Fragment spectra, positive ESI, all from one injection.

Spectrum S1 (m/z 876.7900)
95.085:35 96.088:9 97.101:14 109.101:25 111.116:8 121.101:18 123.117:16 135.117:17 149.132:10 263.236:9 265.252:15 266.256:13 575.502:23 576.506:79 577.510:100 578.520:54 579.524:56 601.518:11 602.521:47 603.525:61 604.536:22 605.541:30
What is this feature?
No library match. No formula scored well. Low-mass fragments fit 149.132 C11H17+, 135.117 C10H15+, 123.117 C9H15+, 121.101 C9H13+, 111.116 C8H15+, 109.101 C8H13+, 97.101 C7H13+, 95.085 C7H11+. tR 71.5 min.

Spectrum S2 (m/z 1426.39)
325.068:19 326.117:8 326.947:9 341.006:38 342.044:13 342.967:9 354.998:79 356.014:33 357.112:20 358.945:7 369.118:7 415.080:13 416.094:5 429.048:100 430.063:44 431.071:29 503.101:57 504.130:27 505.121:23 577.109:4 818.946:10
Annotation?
Likely siloxane background ion. This scan alone may not settle the call. Estimated probability 0.93. tR 71.7 min.

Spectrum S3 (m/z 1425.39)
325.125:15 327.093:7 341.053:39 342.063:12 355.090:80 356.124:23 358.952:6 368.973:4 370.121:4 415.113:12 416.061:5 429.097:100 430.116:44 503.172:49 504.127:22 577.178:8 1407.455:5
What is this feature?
Likely siloxane background ion. This scan alone may not settle the call. Estimated probability 0.93. tR 71.7 min.

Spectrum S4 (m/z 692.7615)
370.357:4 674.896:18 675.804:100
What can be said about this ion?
Likely inorganic or metal-containing ion. This scan alone may not settle the call. Estimated probability 0.74. tR 72.0 min.

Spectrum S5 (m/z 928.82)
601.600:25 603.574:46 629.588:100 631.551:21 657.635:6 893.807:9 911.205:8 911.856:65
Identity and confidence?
Tentative composition C59H108NO6+. What was isolated is the M+2 isotope of that ion. Estimated probability 0.81. tR 72.2 min.

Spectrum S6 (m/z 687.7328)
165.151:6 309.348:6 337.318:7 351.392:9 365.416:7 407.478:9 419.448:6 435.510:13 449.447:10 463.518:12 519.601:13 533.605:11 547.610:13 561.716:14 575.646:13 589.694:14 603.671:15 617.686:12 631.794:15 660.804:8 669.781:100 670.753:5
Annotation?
Likely inorganic or metal-containing ion. Estimated probability 0.65. tR 72.4 min.

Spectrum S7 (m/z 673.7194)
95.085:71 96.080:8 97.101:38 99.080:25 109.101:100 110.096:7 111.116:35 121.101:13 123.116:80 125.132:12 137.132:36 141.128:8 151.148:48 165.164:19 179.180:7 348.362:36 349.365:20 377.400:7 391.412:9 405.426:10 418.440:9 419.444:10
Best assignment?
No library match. No formula scored well. Low-mass fragments fit 165.164 C12H21+, 151.148 C11H19+, 137.132 C10H17+, 125.132 C9H17+, 123.116 C9H15+, 121.101 C9H13+, 111.116 C8H15+, 110.096 C7H12N+, 109.101 C8H13+, 99.080 C6H11O+, 97.101 C7H13+, 96.080 C6H10N+, 95.085 C7H11+. tR 72.5 min.

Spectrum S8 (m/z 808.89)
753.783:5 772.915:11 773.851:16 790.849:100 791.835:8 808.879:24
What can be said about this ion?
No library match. No formula scored well. tR 72.5 min.

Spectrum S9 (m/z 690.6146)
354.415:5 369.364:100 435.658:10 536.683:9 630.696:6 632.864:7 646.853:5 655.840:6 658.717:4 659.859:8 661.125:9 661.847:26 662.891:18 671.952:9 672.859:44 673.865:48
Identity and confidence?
Likely inorganic or metal-containing ion. Estimated probability 0.65. tR 72.8 min.

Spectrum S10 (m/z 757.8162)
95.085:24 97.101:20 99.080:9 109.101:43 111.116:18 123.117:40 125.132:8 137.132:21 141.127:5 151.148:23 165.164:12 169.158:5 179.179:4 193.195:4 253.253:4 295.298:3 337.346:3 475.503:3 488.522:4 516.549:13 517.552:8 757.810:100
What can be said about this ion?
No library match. No formula scored well. Low-mass fragments fit 169.158 C11H21O+, 165.164 C12H21+, 151.148 C11H19+, 137.132 C10H17+, 125.132 C9H17+, 123.117 C9H15+, 111.116 C8H15+, 109.101 C8H13+, 99.080 C6H11O+, 97.101 C7H13+, 95.085 C7H11+. tR 73.7 min.

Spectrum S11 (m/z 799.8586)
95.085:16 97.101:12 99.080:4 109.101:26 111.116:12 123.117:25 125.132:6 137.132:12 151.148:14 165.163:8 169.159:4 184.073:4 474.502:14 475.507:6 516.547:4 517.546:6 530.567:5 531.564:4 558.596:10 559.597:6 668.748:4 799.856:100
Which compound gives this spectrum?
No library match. No formula scored well. Low-mass fragments fit 169.159 C11H21O+, 165.163 C12H21+, 151.148 C11H19+, 137.132 C10H17+, 125.132 C9H17+, 123.117 C9H15+, 111.116 C8H15+, 109.101 C8H13+, 99.080 C6H11O+, 97.101 C7H13+, 95.085 C7H11+. tR 74.5 min.

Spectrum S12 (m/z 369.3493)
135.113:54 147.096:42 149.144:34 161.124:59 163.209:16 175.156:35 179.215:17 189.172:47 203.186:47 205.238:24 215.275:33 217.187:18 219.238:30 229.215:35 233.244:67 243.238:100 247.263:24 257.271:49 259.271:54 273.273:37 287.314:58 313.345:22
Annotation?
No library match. No formula scored well. Low-mass fragments fit 135.113 C5H15N2O2+. tR 74.9 min.

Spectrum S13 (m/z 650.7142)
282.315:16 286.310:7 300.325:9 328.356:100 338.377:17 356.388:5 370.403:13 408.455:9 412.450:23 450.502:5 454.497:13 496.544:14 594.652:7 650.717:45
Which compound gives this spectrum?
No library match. No formula scored well. tR 75.3 min.

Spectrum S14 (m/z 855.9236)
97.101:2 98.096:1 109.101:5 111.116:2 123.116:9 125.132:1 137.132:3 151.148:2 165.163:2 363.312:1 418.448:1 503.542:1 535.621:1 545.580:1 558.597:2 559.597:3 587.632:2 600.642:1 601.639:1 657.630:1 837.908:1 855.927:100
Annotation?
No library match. No formula scored well. Low-mass fragments fit 165.163 C12H21+, 151.148 C11H19+, 137.132 C10H17+, 125.132 C9H17+, 123.116 C9H15+, 111.116 C8H15+, 109.101 C8H13+, 98.096 C6H12N+, 97.101 C7H13+. tR 75.4 min.

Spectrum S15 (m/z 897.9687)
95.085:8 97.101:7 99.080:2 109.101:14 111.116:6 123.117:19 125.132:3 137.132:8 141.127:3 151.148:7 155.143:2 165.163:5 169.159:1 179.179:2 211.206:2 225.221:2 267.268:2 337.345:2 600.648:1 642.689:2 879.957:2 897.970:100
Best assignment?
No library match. No formula scored well. Low-mass fragments fit 165.163 C12H21+, 155.143 C10H19O+, 151.148 C11H19+, 141.127 C9H17O+, 137.132 C10H17+, 125.132 C9H17+, 123.117 C9H15+, 111.116 C8H15+, 109.101 C8H13+, 99.080 C6H11O+, 97.101 C7H13+, 95.085 C7H11+. tR 75.9 min.

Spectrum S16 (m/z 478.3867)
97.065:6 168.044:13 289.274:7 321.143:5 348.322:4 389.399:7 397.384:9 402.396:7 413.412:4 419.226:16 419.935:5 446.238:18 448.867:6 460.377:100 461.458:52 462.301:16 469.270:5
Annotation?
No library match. No formula scored well. Low-mass fragments fit 97.065 C6H9O+. tR 76.8 min.

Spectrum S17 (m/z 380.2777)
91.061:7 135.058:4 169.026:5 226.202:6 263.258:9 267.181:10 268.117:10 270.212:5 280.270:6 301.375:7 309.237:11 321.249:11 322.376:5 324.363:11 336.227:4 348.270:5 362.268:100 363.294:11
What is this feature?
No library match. No formula scored well. tR 77.1 min.

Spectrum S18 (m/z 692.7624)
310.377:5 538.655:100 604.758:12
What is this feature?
Likely inorganic or metal-containing ion. This scan alone may not settle the call. Estimated probability 0.78. tR 77.7 min.

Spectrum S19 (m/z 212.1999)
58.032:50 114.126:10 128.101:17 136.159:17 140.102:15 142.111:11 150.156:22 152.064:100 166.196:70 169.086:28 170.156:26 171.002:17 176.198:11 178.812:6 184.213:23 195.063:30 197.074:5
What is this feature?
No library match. No formula scored well. tR 79.3 min.

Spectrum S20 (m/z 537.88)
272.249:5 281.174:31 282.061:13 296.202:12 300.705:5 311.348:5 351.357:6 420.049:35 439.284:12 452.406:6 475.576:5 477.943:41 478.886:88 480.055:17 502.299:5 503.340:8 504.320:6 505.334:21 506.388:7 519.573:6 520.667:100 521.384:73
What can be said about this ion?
Likely inorganic or metal-containing ion. This scan alone may not settle the call. Estimated probability 0.78. tR 79.5 min.

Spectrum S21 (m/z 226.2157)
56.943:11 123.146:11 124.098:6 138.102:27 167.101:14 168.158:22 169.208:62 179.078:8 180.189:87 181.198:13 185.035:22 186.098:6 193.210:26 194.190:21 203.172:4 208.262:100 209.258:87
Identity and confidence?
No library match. No formula scored well. tR 79.8 min.

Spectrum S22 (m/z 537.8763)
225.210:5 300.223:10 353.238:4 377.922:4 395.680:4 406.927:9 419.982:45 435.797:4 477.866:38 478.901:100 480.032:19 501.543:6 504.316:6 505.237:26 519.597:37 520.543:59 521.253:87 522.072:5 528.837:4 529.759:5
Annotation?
Likely inorganic or metal-containing ion. This scan alone may not settle the call. Estimated probability 0.78. tR 80.5 min.

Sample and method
Organism or sample type: Homo sapiens
Acquired on: LTQ Orbitrap Velos
Preparation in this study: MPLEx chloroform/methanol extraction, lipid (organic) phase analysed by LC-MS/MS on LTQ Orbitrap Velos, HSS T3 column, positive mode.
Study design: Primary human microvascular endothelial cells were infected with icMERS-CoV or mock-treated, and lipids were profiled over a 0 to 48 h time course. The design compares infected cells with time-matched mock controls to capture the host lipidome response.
Time: 48 h
Method: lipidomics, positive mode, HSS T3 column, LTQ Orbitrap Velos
Treatment: mock infection
Extract: MPLEx chloroform phase (lipids)
Material: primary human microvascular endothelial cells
Data set: Primary human microvascular endothelial cells lipidome response to an icMERS (GNPS)
Repository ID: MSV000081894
